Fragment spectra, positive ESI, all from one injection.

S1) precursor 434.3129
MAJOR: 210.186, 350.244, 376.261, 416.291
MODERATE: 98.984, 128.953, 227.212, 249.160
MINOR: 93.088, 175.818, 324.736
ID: Best ion formula, uncertain: C23H40N5O3+. Another ion of the same compound would help confirm this. RT = 551 s.
Peaks: m/z 210.186 C13H24NO+; m/z 227.212 C13H27N2O+; m/z 249.160 C14H21N2O2+; m/z 350.244 C19H32N3O3+ loss of C4H8N2; m/z 376.261 C21H34N3O3+ loss of C2H6N2

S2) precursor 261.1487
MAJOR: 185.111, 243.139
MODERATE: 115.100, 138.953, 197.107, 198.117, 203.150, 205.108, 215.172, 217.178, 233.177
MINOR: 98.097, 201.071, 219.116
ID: Best ion formula, uncertain: C16H21O3+. Much of the strong signal is not assigned to this ion. RT = 556 s

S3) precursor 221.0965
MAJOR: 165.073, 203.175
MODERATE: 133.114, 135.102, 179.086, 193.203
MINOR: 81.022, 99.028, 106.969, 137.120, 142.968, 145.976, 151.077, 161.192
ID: Composition C16H13O+; not identified further. This scan alone may not settle the call. Much of the strong signal is not assigned to this ion. RT = 559 s

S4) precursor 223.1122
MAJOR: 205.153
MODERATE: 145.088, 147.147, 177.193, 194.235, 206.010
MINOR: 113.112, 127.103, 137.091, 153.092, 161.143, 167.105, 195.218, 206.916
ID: Composition C16H15O+; not identified further. This scan alone may not settle the call. Much of the strong signal is not assigned to this ion. RT = 562 s

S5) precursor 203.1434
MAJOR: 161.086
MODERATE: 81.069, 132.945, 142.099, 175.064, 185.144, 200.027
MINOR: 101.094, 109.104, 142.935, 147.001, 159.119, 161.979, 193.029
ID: Composition C14H19O+; not identified further. This scan alone may not settle the call. Much of the strong signal is not assigned to this ion. RT = 564 s

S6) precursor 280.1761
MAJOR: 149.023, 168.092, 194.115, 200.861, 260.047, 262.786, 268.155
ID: Best ion formula, uncertain: C12H26NO6+. Another ion of the same compound would help confirm this. RT = 566 s

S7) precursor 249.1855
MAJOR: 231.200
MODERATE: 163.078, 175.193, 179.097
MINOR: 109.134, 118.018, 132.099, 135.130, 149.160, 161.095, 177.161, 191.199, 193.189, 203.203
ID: Composition C16H25O2+; not identified further. This scan alone may not settle the call. Much of the strong signal is not assigned to this ion. RT = 569 s

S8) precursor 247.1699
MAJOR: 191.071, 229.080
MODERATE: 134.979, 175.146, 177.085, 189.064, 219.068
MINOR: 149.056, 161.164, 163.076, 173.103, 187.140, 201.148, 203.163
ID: Composition C16H23O2+; not identified further. This scan alone may not settle the call. Much of the strong signal is not assigned to this ion. RT = 570 s

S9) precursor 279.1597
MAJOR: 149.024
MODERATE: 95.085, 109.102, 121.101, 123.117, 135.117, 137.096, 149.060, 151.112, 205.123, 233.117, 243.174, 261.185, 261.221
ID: [M+H]+ of C16H22O4; a weak lead is Dibutyl phthalate, CCCCOC(=O)c1ccccc1C(=O)OCCCC or something close to it. RT = 570 s.
Chance of each structure for C16H22O4 [M+H]+: Dibutyl phthalate, CCCCOC(=O)c1ccccc1C(=O)OCCCC: 0.07; Octyl hydrogen phthalate, CCCCCCCCOC(=O)c1ccccc1C(=O)O: 0.03; something else: 0.90
Peaks: m/z 95.085 C7H11+; m/z 109.102 C8H13+; m/z 121.101 C9H13+; m/z 123.117 C9H15+; m/z 135.117 C10H15+; m/z 137.096 C9H13O+; m/z 149.024 C8H5O3+; m/z 149.060 C9H9O2+; m/z 151.112 C10H15O+; m/z 205.123 C13H17O2+ loss of C3H6O2; m/z 233.117 C14H17O3+ loss of C2H6O

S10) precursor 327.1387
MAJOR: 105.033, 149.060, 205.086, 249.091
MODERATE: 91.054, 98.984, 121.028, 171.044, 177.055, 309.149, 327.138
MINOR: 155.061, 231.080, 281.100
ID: Likely formula C23H18O2 ([M+H]+, ion C23H19O2+). RT = 572 s.
Peaks: m/z 91.054 C7H7+; m/z 105.033 C7H5O+; m/z 121.028 C7H5O2+; m/z 149.060 C9H9O2+; m/z 171.044 C11H7O2+; m/z 231.080 C17H11O+ loss of C6H8O; m/z 249.091 C17H13O2+ loss of C6H6; m/z 327.138 C23H19O2+ (precursor)

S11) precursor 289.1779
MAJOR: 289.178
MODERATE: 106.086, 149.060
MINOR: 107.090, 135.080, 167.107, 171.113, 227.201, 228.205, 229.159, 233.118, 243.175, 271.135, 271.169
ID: By mass alone: 171.113 C8H15N2O2+. RT = 575 s

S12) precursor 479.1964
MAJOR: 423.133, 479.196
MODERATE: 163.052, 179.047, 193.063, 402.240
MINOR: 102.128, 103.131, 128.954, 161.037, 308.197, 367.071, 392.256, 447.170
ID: Best ion formula, uncertain: C21H37O8P2+. RT = 578 s.
Peaks: m/z 161.037 C6H10O3P+; m/z 163.052 C6H12O3P+; m/z 179.047 C6H12O4P+; m/z 193.063 C7H14O4P+; m/z 367.071 C13H21O8P2+; m/z 423.133 C17H29O8P2+ loss of C4H8; m/z 447.170 C20H33O7P2+ loss of CH4O; m/z 479.196 C21H37O8P2+ (precursor)

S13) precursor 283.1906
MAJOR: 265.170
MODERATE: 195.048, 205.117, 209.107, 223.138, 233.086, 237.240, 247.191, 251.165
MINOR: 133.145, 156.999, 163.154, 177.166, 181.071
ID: Best ion formula, uncertain: C16H27O4+. This scan alone may not settle the call. Much of the strong signal is not assigned to this ion. RT = 582 s

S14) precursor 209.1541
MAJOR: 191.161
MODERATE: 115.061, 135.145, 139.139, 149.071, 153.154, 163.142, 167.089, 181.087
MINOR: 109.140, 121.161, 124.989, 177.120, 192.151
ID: Composition C13H21O2+; not identified further. This scan alone may not settle the call. Much of the strong signal is not assigned to this ion. RT = 588 s

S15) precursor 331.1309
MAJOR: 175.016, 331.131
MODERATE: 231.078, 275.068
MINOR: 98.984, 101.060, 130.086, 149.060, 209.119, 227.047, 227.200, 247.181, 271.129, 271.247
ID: Best ion formula, uncertain: C15H24O6P+. RT = 591 s.
Chance of each structure for C15H23O6P [M+H]+: CCCCOP(=O)(OCC1(CO)COC1)Oc1ccccc1 (in silico): 0.15; something else: 0.85
Peaks: m/z 98.984 H4O4P+; m/z 101.060 C5H9O2+; m/z 149.060 C9H9O2+; m/z 175.016 C6H8O4P+; m/z 227.047 C10H12O4P+; m/z 231.078 C10H16O4P+; m/z 275.068 C11H16O6P+ loss of C4H8; m/z 331.131 C15H24O6P+ (precursor)

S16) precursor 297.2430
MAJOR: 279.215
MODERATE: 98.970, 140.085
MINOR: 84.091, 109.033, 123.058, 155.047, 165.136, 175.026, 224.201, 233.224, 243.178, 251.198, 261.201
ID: Composition C18H33O3+; not identified further. This scan alone may not settle the call. Much of the strong signal is not assigned to this ion. RT = 605 s

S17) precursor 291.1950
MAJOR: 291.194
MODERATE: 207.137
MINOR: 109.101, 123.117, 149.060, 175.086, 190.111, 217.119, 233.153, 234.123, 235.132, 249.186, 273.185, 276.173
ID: Neutral losses: H2O to 273.185, C4H8 to 235.132. By mass alone: 123.117 C9H15+, 109.101 C8H13+. RT = 607 s

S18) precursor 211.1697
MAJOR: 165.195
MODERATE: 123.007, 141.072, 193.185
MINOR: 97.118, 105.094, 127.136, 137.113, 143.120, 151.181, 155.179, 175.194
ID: Composition C13H23O2+; not identified further. This scan alone may not settle the call. Much of the strong signal is not assigned to this ion. RT = 614 s

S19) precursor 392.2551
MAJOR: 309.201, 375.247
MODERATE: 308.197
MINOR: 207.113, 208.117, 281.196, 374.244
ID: Composition C21H34N3O4+; not identified further. This scan alone may not settle the call. Much of the strong signal is not assigned to this ion. RT = 614 s

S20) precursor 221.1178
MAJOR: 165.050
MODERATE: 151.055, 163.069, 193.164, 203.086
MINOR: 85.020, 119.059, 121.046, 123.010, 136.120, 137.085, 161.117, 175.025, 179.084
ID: Composition C13H17O3+; not identified further. This scan alone may not settle the call. Much of the strong signal is not assigned to this ion. RT = 622 s

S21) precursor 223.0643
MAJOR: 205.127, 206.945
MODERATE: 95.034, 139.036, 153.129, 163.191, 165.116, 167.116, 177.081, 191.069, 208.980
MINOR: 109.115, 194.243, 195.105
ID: Likely siloxane background ion. This scan alone may not settle the call. RT = 624 s

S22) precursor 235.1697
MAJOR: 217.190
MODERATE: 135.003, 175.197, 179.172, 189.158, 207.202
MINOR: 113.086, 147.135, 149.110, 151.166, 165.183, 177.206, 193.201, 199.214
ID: Best ion formula, uncertain: C15H23O2+. This scan alone may not settle the call. Much of the strong signal is not assigned to this ion. RT = 628 s

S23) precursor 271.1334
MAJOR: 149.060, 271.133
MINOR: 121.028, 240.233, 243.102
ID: [M+H]+ of C17H18O3, probably bis(4-ethoxyphenyl)methanone, CCOc1ccc(C(=O)c2ccc(OCC)cc2)cc1. RT = 641 s.
Chance of each structure for C17H18O3 [M+H]+: bis(4-ethoxyphenyl)methanone, CCOc1ccc(C(=O)c2ccc(OCC)cc2)cc1: 0.75; bis(3-ethyl-4-hydroxyphenyl)methanone, CCc1cc(C(=O)c2ccc(O)c(CC)c2)ccc1O: 0.03; something else: 0.22
Peaks: m/z 121.028 C7H5O2+; m/z 149.060 C9H9O2+; m/z 243.102 C15H15O3+ loss of C2H4; m/z 271.133 C17H19O3+ (precursor)

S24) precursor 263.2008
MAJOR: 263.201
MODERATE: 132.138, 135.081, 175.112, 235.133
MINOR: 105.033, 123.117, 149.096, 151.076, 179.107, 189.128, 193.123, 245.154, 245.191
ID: Best ion formula, uncertain: C17H27O2+. RT = 645 s.
Peaks: m/z 105.033 C7H5O+; m/z 123.117 C9H15+; m/z 135.081 C9H11O+; m/z 149.096 C10H13O+; m/z 151.076 C9H11O2+; m/z 175.112 C12H15O+ loss of C5H12O; m/z 179.107 C11H15O2+ loss of C6H12; m/z 189.128 C13H17O+ loss of C4H10O; m/z 193.123 C12H17O2+ loss of C5H10; m/z 245.191 C17H25O+ loss of H2O; m/z 263.201 C17H27O2+ (precursor)

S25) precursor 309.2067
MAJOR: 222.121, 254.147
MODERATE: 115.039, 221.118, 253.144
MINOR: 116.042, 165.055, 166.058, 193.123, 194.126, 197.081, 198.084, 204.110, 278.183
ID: Composition C18H29O4+; not identified further. This scan alone may not settle the call. Much of the strong signal is not assigned to this ion. RT = 649 s

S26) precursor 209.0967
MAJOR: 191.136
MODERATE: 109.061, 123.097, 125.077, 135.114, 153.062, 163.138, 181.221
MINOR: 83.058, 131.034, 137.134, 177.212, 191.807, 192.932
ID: Composition C15H13O+; not identified further. This scan alone may not settle the call. Much of the strong signal is not assigned to this ion. RT = 652 s

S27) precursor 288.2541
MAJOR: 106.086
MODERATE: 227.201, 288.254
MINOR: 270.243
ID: [M+H]+ of C16H33NO3; a weak lead is Lauryl diethanolamide, CCCCCCCCCCCC(=O)N(CCO)CCO or something close to it. RT = 658 s.
Chance of each structure for C16H33NO3 [M+H]+: Lauryl diethanolamide, CCCCCCCCCCCC(=O)N(CCO)CCO: 0.67; something else: 0.33
Peaks: m/z 106.086 C4H12NO2+; m/z 227.201 C14H27O2+ loss of C2H7NO; m/z 270.243 C16H32NO2+ loss of H2O; m/z 288.254 C16H34NO3+ (precursor)

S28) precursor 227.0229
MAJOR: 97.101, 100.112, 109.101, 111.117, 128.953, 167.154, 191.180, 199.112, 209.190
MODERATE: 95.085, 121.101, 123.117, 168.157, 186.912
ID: Unknown. RT = 662 s

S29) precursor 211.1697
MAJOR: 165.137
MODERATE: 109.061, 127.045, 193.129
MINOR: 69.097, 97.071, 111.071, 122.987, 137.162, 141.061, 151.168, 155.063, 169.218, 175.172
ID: Composition C13H23O2+; not identified further. This scan alone may not settle the call. Much of the strong signal is not assigned to this ion. RT = 676 s

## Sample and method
Organism: Homo sapiens
Mass spectrometer: LTQ Orbitrap Velos
Method: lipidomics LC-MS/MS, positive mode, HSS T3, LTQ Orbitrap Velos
Material: primary lung fibroblasts
Time: 36 h
Treatment: mock infection (no virus)
Dataset: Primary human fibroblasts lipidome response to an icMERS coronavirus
